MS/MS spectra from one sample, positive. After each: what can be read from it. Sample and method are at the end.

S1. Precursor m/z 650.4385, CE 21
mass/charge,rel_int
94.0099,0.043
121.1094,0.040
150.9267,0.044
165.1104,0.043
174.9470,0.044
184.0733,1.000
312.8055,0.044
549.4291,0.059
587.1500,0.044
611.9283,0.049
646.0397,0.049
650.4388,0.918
Likely the lipid PC 25:1;O (C33H64NO9P, [M+H]+). Confidence 0.82. Retention 4.9 min.
Fragment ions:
- 184.0733: C5H15NO4P+
- 549.4291: C30H62O6P+ (C3H3NO3 lost)
- 650.4388: C33H65NO9P+ precursor

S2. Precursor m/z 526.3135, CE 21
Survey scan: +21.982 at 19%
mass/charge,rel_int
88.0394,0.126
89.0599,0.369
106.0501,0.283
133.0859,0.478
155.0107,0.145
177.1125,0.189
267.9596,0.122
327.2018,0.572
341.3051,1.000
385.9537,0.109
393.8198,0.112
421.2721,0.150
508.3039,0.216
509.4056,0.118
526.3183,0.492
Likely the lipid LPS 18:0 (C24H48NO9P, [M+H]+). Confidence 0.89. Retention 4.9 min.
Fragment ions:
- 88.0394: C3H6NO2+
- 89.0599: C4H9O2+
- 106.0501: C3H8NO3+
- 133.0859: C6H13O3+
- 155.0107: C3H8O5P+
- 177.1125: C8H17O4+
- 341.3051: C21H41O3+ (C3H8NO6P lost)
- 421.2721: C21H42O6P+ (C3H7NO3 lost)
- 508.3039: C24H47NO8P+ (H2O lost)
- 526.3183: C24H49NO9P+ precursor

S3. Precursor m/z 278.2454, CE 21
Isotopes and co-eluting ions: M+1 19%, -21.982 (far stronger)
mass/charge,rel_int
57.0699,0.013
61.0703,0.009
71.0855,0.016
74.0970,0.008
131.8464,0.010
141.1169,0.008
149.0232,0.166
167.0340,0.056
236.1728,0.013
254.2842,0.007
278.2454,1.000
Best ion formula, uncertain: C16H33NNaO+. Another ion of the same compound would help confirm this. Retention 5.0 min.

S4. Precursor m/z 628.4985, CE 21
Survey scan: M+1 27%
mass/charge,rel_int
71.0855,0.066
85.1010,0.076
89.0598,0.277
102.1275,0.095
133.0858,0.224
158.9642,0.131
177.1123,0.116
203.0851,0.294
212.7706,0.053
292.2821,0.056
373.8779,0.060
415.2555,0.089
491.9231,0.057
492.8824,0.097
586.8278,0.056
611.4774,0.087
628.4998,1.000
Ion formula C32H70NO10+; adduct and structure open. A better scan would help confirm this. Retention 5.0 min.

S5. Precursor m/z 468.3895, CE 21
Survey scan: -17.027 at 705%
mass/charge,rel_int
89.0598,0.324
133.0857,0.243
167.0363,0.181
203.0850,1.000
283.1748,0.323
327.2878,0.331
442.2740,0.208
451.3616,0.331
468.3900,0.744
Likely formula C24H50O7 ([M+NH4]+, ion C24H54NO7+). Retention 4.9 min.

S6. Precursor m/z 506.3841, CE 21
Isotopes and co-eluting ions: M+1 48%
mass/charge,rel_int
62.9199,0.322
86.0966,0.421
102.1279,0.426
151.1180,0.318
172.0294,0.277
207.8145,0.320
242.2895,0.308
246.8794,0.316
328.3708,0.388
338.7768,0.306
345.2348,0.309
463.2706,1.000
Best ion formula, uncertain: C30H52NO5+. A better scan would help confirm this. Retention 5.1 min.

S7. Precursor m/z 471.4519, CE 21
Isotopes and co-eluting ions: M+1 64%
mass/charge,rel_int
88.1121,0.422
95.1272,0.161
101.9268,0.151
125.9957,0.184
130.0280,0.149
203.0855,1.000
Candidate ion formulas, none certain: C28H59N2O3+ (51% of fragment height). Retention 5.0 min.

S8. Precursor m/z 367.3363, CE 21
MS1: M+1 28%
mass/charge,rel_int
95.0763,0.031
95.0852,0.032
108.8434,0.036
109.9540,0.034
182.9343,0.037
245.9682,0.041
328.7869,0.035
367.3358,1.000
Ion formula C27H43+; adduct and structure open. A better scan would help confirm this. Retention 4.9 min.

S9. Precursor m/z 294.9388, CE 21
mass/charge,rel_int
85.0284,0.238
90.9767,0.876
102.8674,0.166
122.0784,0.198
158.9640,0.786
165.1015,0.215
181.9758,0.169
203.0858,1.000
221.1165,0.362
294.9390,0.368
Reads as salt cluster ion (C4O4F6Na3+). Confidence 0.96. Retention 4.9 min.

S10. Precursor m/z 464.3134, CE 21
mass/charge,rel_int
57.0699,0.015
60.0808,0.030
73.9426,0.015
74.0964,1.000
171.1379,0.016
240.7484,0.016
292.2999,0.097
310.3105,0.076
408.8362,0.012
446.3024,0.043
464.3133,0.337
Candidate ion formulas, none certain: C23H47NO6P+ (86% of fragment height). If right, neutral C23H46NO6P, [M+H]+. Under C23H47NO6P+: main product ions: 446.3024 C23H45NO5P+, 310.3105 C20H40NO+, 292.2999 C20H38N+, 74.0964 C4H12N+. The spectrum may be mixed. Retention 4.9 min.

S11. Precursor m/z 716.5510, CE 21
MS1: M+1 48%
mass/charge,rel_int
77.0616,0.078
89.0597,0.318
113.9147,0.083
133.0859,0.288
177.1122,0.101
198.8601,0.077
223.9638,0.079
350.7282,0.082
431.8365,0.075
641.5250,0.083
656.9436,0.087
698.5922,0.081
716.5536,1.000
Best ion formula, uncertain: C36H78NO12+. A better scan would help confirm this. Retention 4.9 min.

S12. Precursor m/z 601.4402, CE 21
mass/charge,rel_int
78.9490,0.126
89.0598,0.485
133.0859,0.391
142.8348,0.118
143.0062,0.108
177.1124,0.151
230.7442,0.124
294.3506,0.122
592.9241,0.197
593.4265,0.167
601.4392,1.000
Unknown. Retention 5.1 min.

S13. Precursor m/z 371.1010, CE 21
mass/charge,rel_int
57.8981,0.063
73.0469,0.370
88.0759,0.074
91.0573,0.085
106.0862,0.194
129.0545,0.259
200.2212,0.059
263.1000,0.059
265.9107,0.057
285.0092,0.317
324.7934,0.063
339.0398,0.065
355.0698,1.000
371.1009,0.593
Likely siloxane background ion. Confidence 0.95. Retention 5.0 min.

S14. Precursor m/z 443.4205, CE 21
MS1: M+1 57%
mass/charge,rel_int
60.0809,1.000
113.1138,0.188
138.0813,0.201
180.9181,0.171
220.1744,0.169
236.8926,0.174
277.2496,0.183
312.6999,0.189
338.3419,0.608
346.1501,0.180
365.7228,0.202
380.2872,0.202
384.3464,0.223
Best ion formula, uncertain: C26H55N2O3+. A better scan would help confirm this. Retention 5.0 min.

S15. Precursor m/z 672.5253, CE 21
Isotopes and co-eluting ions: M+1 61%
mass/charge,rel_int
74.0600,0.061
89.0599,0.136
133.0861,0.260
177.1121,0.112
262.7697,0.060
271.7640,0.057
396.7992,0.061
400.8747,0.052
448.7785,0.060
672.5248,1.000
Best ion formula, uncertain: C34H74NO11+. Confidence 0.63. Retention 4.9 min.
Fragment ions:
- 89.0599: C4H9O2+
- 133.0861: C6H13O3+
- 177.1121: C8H17O4+
- 672.5248: C34H74NO11+ precursor

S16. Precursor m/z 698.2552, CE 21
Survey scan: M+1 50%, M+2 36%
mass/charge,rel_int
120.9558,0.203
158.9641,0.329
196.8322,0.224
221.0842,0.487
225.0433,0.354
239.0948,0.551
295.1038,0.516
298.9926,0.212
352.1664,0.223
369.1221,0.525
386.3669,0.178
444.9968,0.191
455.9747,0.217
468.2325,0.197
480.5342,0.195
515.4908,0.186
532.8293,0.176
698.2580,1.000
Likely siloxane background ion. A better scan would help confirm this. Confidence 0.93. Retention 4.9 min.

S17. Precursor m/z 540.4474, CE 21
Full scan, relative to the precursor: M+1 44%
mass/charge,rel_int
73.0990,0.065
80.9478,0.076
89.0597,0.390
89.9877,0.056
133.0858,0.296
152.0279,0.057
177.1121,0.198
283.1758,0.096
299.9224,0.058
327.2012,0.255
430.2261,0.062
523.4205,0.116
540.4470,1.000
[M+NH4]+ of C28H58O8; a weak lead is CCCCCCCCCCCCCCOCCOCCOCCOCCOCCOCCOCCO or something close to it. Confidence 0.51. Retention 5.0 min.
Candidates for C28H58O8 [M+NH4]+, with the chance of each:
- 0.35 CCCCCCCCCCCCCCOCCOCCOCCOCCOCCOCCOCCO
- 0.65 other
Fragment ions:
- 283.1758: C12H27O7+
- 327.2012: C14H31O8+
- 523.4205: C28H59O8+ (NH3 lost)
- 540.4470: C28H62NO8+ precursor

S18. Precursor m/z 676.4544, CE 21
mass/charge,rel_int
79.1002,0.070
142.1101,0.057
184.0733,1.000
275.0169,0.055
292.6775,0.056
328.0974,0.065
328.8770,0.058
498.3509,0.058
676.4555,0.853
Best ion formula, uncertain: C35H67NO9P+. Class: Glycerophospholipids. Confidence 0.81. Retention 5.0 min.
Fragment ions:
- 184.0733: C5H15NO4P+
- 676.4555: C35H67NO9P+ precursor

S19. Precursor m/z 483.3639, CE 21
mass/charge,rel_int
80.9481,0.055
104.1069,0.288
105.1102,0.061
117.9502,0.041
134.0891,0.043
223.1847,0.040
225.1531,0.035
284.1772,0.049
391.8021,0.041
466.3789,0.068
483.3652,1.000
Ion formula C24H53NO6P+; adduct and structure open. What was isolated is the M+1 isotope of that ion. Retention 4.9 min.

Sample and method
Organism or sample type: Homo sapiens; human cytomegalovirus
Mass spectrometer: Thermo Orbitrap Exploris 240
This injection: time: 72 hours post infection; material: cultured primary fibroblast cells; dose: 100 ug/mL; method: positive mode, reversed phase C18; strain: primary human foreskin fibroblasts (HFF); treatment: HCMV infection with phosphonoacetic acid
Project: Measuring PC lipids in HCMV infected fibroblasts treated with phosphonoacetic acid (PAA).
